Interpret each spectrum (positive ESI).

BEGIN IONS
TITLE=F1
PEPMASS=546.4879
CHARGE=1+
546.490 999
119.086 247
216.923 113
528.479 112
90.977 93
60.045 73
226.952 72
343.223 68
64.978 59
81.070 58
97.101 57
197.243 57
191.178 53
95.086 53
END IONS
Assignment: Tentative composition C35H64NO3+. Eluted at 287 s.
Fragment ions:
60.045: C2H6NO+
81.070: C6H9+
95.086: C7H11+
97.101: C7H13+
119.086: C9H11+
528.479: C35H62NO2+ (H2O lost)
546.490: C35H64NO3+ (precursor)

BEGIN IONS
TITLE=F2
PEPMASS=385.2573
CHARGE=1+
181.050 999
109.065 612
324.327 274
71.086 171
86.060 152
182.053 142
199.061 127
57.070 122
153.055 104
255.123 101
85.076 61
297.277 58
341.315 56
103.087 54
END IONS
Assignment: By mass alone: 103.087 C4H11N2O+, 86.060 C4H8NO+, 85.076 C4H9N2+, 71.086 C5H11+, 57.070 C4H9+. Eluted at 279 s.

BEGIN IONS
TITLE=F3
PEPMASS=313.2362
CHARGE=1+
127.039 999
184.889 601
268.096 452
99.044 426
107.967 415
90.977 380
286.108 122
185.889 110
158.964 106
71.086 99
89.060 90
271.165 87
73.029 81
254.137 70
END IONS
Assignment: Tentative composition C18H33O4+. The call may need more than this one scan. Eluted at 312 s.

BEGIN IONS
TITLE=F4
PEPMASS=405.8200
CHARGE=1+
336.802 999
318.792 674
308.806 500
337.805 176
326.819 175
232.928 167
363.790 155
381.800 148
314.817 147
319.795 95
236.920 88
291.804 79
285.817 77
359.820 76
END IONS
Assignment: Likely inorganic or metal-containing ion. Eluted at 472 s.

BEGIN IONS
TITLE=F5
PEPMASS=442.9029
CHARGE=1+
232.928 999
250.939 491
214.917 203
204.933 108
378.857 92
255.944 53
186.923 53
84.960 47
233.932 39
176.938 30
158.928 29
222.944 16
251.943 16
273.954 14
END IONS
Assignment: Likely inorganic or metal-containing ion. Eluted at 473 s.

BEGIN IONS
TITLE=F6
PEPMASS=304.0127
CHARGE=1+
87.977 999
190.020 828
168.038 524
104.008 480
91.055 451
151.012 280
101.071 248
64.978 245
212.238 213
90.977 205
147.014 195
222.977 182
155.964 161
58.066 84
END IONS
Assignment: By mass alone: 101.071 C4H9N2O+, 91.055 C7H7+, 58.066 C3H8N+. Often a marker: 91.055 (benzyl or tropylium); isomers are possible. Eluted at 411 s.

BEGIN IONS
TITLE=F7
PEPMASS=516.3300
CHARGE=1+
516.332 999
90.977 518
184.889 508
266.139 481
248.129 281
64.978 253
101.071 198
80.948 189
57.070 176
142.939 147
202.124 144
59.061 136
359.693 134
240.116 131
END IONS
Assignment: By mass alone: 101.071 C4H9N2O+, 59.061 C2H7N2+, 57.070 C4H9+. Eluted at 317 s.

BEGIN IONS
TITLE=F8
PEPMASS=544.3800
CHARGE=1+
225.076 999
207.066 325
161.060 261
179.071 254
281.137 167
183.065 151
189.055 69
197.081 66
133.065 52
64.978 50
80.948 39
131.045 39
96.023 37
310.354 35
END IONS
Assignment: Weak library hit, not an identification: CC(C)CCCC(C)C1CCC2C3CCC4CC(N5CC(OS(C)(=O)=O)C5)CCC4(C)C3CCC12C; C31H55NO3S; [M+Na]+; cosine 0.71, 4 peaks. Eluted at 329 s.

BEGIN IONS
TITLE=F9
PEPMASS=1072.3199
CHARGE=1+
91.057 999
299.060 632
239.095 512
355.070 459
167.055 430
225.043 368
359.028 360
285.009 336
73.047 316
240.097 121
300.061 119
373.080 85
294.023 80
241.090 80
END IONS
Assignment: Likely siloxane background ion. Eluted at 358 s.

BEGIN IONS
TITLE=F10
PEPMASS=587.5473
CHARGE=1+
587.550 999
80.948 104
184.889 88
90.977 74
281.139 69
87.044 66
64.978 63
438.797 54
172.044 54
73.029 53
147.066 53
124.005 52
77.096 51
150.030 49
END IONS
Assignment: Likely inorganic or metal-containing ion. A better scan would help confirm this. Eluted at 315 s.

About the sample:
Mass spectrometer: Q Exactive
Method: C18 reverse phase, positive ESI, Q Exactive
Run type: blank
Tags: SEED, untargeted metabolomics, fecal
